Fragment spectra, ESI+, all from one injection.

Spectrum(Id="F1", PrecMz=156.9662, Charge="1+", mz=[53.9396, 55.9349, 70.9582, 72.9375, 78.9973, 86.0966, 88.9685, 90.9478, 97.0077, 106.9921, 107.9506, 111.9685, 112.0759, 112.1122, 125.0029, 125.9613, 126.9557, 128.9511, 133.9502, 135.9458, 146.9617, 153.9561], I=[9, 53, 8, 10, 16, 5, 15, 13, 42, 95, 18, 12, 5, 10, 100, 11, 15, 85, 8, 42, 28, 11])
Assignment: Likely inorganic or metal-containing ion. Eluted at 535 s.

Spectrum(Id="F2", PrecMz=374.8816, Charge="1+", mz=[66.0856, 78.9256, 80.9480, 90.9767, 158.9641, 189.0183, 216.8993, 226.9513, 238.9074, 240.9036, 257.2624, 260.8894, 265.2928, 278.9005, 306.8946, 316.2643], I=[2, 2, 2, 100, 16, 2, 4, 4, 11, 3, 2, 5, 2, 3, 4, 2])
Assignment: Likely inorganic or metal-containing ion. Eluted at 500 s.

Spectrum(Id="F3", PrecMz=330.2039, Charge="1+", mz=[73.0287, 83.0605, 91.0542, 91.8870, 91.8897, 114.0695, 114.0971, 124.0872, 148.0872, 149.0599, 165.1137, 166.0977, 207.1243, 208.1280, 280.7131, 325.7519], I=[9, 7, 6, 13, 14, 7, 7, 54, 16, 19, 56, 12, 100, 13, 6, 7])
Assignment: By mass alone: 166.0977 C8H12N3O+, 165.1137 C8H13N4+, 124.0872 C6H10N3+, 91.0542 C7H7+, 83.0605 C4H7N2+, 73.0287 C3H5O2+. Eluted at 495 s.

Spectrum(Id="F4", PrecMz=384.2536, Charge="1+", mz=[57.0704, 67.0546, 81.0701, 86.0965, 91.8885, 95.0855, 107.0493, 109.1012, 131.0495, 135.0443, 136.0477, 149.0599, 157.0650, 161.0598, 175.0760, 187.0758, 283.1696, 284.1728, 311.1646, 343.2220, 344.2251, 384.2529], I=[11, 7, 5, 32, 4, 5, 5, 5, 9, 100, 9, 6, 4, 14, 5, 4, 6, 4, 7, 48, 13, 26], ann=["C4H9+", "C5H7+", "C6H9+", "C5H12N+", "", "C7H11+", "C7H7O+", "C8H13+", "C9H7O+", "C8H7O2+", "", "C9H9O2+", "C11H9O+", "C10H9O2+", "C11H11O2+", "C12H11O2+", "C19H23O2+", "", "C20H23O3+ loss of C4H11N", "", "", "C24H34NO3+ (precursor)"])
Assignment: [M+H]+ of C24H33NO3; a weak lead is guineensine, CC(C)CNC(=O)C=CC=CCCCCCCC=Cc1ccc2c(c1)OCO2 or something close to it. Eluted at 370 s.
Chance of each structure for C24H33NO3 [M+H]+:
  guineensine, CC(C)CNC(=O)C=CC=CCCCCCCC=Cc1ccc2c(c1)OCO2 66%
  none of these 34%

Spectrum(Id="F5", PrecMz=472.3423, Charge="1+", mz=[64.9778, 70.0655, 80.9480, 81.0701, 93.0700, 95.0855, 100.0755, 105.0702, 109.0648, 121.0650, 121.1016, 123.0808, 161.0961, 161.1326, 255.2109, 256.2144, 365.2849, 394.3103, 412.3213, 413.3248, 437.2636, 472.3416], I=[12, 13, 100, 11, 9, 11, 8, 9, 8, 20, 10, 8, 10, 25, 66, 8, 21, 14, 76, 27, 13, 37], ann=["", "C4H8N+", "", "C6H9+", "C7H9+", "C7H11+", "C5H10NO+", "C8H9+", "C7H9O+", "C8H9O+", "C9H13+", "C8H11O+", "C11H13O+", "C12H17+", "C19H27+", "", "C26H37O+", "C27H40NO+ loss of C2H6O3", "C27H42NO2+ loss of C2H4O2", "", "", "C29H46NO4+ (precursor)"])
Assignment: Ion formula C29H46NO4+; adduct and structure open. Eluted at 300 s.

Spectrum(Id="F6", PrecMz=273.2576, Charge="1+", mz=[57.0704, 71.0859, 81.0702, 83.0856, 85.1013, 89.0597, 90.9767, 91.8870, 91.8895, 95.0856, 107.0857, 109.1013, 121.1015, 123.0808, 123.1170, 135.1170, 149.1328, 175.1484, 203.1797, 225.9871, 256.2625, 273.2575], I=[68, 67, 65, 30, 32, 27, 75, 21, 38, 57, 22, 85, 35, 28, 75, 25, 49, 28, 28, 22, 29, 100], ann=["C4H9+", "C5H11+", "C6H9+", "C6H11+", "C6H13+", "", "", "", "", "C7H11+", "C8H11+", "C8H13+", "C9H13+", "", "C9H15+", "C10H15+", "C11H17+", "C13H19+ loss of C7H14", "C15H23+ loss of C5H10", "", "", "C20H33+ (precursor)"])
Assignment: Ion formula probably C20H33+. Eluted at 351 s.

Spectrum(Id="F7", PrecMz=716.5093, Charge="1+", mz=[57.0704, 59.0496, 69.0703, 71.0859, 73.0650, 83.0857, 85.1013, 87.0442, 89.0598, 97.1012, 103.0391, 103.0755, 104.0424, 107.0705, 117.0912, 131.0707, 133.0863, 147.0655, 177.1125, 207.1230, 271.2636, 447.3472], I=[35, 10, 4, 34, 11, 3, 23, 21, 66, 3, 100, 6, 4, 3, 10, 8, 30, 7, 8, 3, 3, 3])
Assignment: By mass alone: 147.0655 C6H11O4+, 133.0863 C6H13O3+, 131.0707 C6H11O3+, 117.0912 C6H13O2+, 103.0755 C5H11O2+, 103.0391 C4H7O3+, 89.0598 C4H9O2+, 87.0442 C4H7O2+, 85.1013 C6H13+, 73.0650 C4H9O+, 71.0859 C5H11+, 59.0496 C3H7O+, 57.0704 C4H9+. Eluted at 374 s.

Spectrum(Id="F8", PrecMz=417.3365, Charge="1+", mz=[64.9778, 69.0702, 81.0700, 97.0647, 107.0857, 114.0792, 125.0968, 137.0601, 147.1176, 151.0756, 161.1326, 173.1323, 177.0915, 191.1065, 223.2819, 255.2105, 256.2146, 273.2214, 274.2242, 400.3354, 401.3377, 417.3362], I=[8, 28, 8, 9, 11, 7, 8, 15, 8, 22, 28, 8, 29, 9, 7, 37, 11, 100, 26, 36, 13, 11], ann=["", "C5H9+", "C6H9+", "C6H9O+", "C8H11+", "", "C8H13O+", "C8H9O2+", "C11H15+", "C9H11O2+", "C12H17+", "C13H17+", "C11H13O2+", "C12H15O2+", "", "C19H27+", "", "C19H29O+", "", "C27H44O2+•", "", "C27H45O3+ (precursor)"])
Assignment: Likely Tigogenin, CC1CCC2(OC1)OC1CC3C4CCC5CC(O)CCC5(C)C4CCC3(C)C1C2C or a close isomer (C27H44O3, [M+H]+). Eluted at 415 s.
Chance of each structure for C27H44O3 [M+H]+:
  CC1CCC2(OC1)OC1CC3C4CCC5CCC(O)CC5(C)C4CCC3(C)C1C2C 8%
  Tigogenin, CC1CCC2(OC1)OC1CC3C4CCC5CC(O)CCC5(C)C4CCC3(C)C1C2C 7%
  none of these 85%

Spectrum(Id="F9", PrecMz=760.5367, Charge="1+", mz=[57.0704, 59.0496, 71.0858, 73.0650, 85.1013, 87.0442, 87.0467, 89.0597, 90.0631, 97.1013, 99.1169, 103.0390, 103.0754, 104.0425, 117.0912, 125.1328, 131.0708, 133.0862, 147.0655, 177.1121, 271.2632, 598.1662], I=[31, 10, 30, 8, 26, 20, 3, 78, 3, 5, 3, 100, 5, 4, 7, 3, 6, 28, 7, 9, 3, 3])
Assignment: By mass alone: 147.0655 C6H11O4+, 133.0862 C6H13O3+, 131.0708 C6H11O3+, 117.0912 C6H13O2+, 103.0754 C5H11O2+, 103.0390 C4H7O3+, 97.1013 C7H13+, 89.0597 C4H9O2+, 87.0442 C4H7O2+, 85.1013 C6H13+, 73.0650 C4H9O+, 71.0858 C5H11+, 59.0496 C3H7O+, 57.0704 C4H9+. Eluted at 373 s.

Spectrum(Id="F10", PrecMz=305.2478, Charge="1+", mz=[69.0702, 81.0700, 90.9766, 95.0857, 107.0856, 109.1013, 119.0859, 121.1013, 123.1169, 133.1016, 135.1171, 147.1169, 149.1327, 161.1325, 163.1484, 177.1277, 177.1638, 180.1019, 235.1689, 269.2261, 287.2370, 305.2473], I=[20, 27, 100, 33, 37, 39, 16, 49, 32, 15, 21, 17, 36, 29, 17, 15, 16, 16, 20, 31, 33, 33], ann=["C5H9+", "C6H9+", "", "C7H11+", "C8H11+", "C8H13+", "C9H11+", "C9H13+", "C9H15+", "C10H13+", "C10H15+", "C11H15+", "C11H17+", "C12H17+", "C12H19+", "C12H17O+", "C13H21+", "", "C15H23O2+ loss of C5H10", "C20H29+ loss of 2 H2O", "C20H31O+ loss of H2O", "C20H33O2+ (precursor)"])
Assignment: Ion C20H33O2+, likely [M+H]+ of C20H32O2; structure open. Eluted at 402 s.
Chance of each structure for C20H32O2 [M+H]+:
  CC=C1CCCC2(C)C1CCC2C(C)CC1CC(C)C(=O)O1 7%
  CC(=CCC=C(C)C1CC=C(C)CC1)CCCC(C)C(=O)O 5%
  none of these 88%

Spectrum(Id="F11", PrecMz=700.5212, Charge="1+", mz=[57.0704, 59.0496, 69.0157, 71.0858, 85.1013, 87.0442, 89.0598, 90.0756, 98.9440, 103.0390, 117.0911, 131.0707, 133.0865, 135.8521, 147.0657, 178.9294, 180.8930, 214.2407, 335.7095, 355.7995, 372.6872, 600.3295], I=[22, 16, 6, 29, 11, 18, 49, 6, 8, 100, 11, 7, 16, 7, 10, 7, 7, 7, 8, 7, 7, 8], ann=["C4H9+", "C3H7O+", "", "C5H11+", "C6H13+", "C4H7O2+", "C4H9O2+", "", "", "C4H7O3+", "C6H13O2+", "C6H11O3+", "C6H13O3+", "", "C6H11O4+", "", "", "", "", "", "", ""])
Assignment: [M+NH4]+ of C35H70O12; a weak lead is CCCCCCCCCCCCCCCOCCOCCOCCOCCOCCOCCOCCOCCOCCOCC(=O)O or something close to it. Likely class: Carboxylic acids and derivatives. Eluted at 411 s.
Chance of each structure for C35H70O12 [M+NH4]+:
  CCCCCCCCCCCCCCCOCCOCCOCCOCCOCCOCCOCCOCCOCCOCC(=O)O 61%
  none of these 39%
